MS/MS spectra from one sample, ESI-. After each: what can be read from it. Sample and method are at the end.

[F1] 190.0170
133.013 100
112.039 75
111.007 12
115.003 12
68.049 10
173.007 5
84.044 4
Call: No confident formula. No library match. Observed at 1.5 min. Collision energy 30.

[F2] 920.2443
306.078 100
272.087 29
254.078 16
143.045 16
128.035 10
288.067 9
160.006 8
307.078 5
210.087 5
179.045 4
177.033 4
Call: No confident formula. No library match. Observed at 1.7 min. Collision energy 30.

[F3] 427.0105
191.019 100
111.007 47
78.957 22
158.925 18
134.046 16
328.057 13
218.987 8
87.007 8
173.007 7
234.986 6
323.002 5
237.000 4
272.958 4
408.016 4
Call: No confident formula. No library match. Observed at 1.8 min. Collision energy 30.

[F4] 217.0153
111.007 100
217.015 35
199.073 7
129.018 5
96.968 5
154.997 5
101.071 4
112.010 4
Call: No confident formula. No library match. Observed at 1.8 min. Collision energy 30.

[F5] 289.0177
133.013 100 C4H5O5-
115.003 11 C4H3O4-
94.924 5
Call: Ion formula probably C10H9O10-. Estimated probability 0.56. Observed at 1.4 min. Collision energy 30.
Structure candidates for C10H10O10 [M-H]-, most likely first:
  O=CCC1(O)CC(=O)OC(C(=O)O)CC(=O)OOC1=O 0.10
  1,4,7,10,13-pentaoxacyclopentadecane-2,5,8,11,14-pentone, O=C1COC(=O)COC(=O)COC(=O)COC(=O)CO1 0.04
  something else 0.86

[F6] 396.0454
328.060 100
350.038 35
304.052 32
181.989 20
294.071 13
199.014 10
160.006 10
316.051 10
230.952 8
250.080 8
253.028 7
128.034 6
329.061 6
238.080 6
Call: Neutral losses: CH2O2 to 350.038. No confident formula. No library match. Observed at 1.6 min. Collision energy 30.

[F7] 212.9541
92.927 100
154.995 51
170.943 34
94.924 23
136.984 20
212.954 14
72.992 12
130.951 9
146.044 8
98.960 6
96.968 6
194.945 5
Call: Likely inorganic or metal-containing ion. Estimated probability 0.80. Observed at 1.5 min. Collision energy 30.

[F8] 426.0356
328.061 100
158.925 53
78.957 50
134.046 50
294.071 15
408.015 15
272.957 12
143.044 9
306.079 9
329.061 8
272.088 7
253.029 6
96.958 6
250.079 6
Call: No confident formula. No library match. Observed at 1.6 min. Collision energy 30.

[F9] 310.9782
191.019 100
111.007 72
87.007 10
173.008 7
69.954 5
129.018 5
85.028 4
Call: No confident formula. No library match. Observed at 1.8 min. Collision energy 30.

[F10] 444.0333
346.054 100 C10H13N5O7P- (loss of H3PO4)
78.957 52 O3P-
96.959 21
347.057 8
92.927 6
210.999 5 C5H8O7P-
Call: Likely formula C10H17N5O11P2 ([M-H]-, ion C10H16N5O11P2-). Estimated probability 0.71. Observed at 1.6 min. Collision energy 30.
Structure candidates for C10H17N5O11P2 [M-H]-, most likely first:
  Nc1ncnc2c1NC(O)N2C1OC(COP(=O)(O)OP(=O)(O)O)C(O)C1O 0.12
  NC1=NC(OP(=O)(O)O)c2ncn(C3OC(COP(=O)(O)O)C(O)C3O)c2N1 (in silico) 0.09
  N=C1Nc2c(ncn2C2OC(COP(=O)(O)OP(=O)(O)O)C(O)C2O)C(O)N1 0.08
  something else 0.71

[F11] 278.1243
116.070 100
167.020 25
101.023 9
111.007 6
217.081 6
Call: Neutral losses: C6H10O5 to 116.070. No confident formula. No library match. Observed at 1.7 min. Collision energy 30.

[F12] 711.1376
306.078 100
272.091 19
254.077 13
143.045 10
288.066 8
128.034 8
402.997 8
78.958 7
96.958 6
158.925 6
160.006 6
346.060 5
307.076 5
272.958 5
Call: No confident formula. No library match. Observed at 1.7 min. Collision energy 30.

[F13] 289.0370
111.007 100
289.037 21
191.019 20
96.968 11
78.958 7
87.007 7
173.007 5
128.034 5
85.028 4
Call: No confident formula. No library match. Observed at 1.8 min. Collision energy 30.

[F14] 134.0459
134.045 100 C4H8NO4- (precursor)
107.035 16 C3H7O4- (loss of HCN)
75.007 15 C2H3O3- (loss of C2H5NO)
71.315 13
91.679 6
Call: Likely formula C4H9NO4 ([M-H]-, ion C4H8NO4-). This scan alone may not settle the call. Estimated probability 0.82. Observed at 1.8 min. Collision energy 30.
Structure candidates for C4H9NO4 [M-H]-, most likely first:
  3-amino-2,3-dihydroxybutanoic acid, CC(N)(O)C(O)C(=O)O 0.10
  2-(2-hydroxyethylamino)oxyacetic acid, O=C(O)CONCCO 0.03
  2-[2-(hydroxyamino)ethoxy]acetic acid, O=C(O)COCCNO 0.03
  2-(methoxymethylamino)oxyacetic acid, COCNOCC(=O)O 0.03
  something else 0.81

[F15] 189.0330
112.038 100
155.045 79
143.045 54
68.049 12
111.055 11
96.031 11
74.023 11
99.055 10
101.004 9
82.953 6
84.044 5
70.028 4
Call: Neutral losses: H2S to 155.045. No confident formula. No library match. Observed at 1.5 min. Collision energy 30.

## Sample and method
Organism: Homo sapiens
Instrument: Agilent 6545 QTOF
Strain: MDA-MB-231
Genotype: KDM2B knockdown (shKDM2B)
Material: breast cancer cells
Extract: 80% methanol
Run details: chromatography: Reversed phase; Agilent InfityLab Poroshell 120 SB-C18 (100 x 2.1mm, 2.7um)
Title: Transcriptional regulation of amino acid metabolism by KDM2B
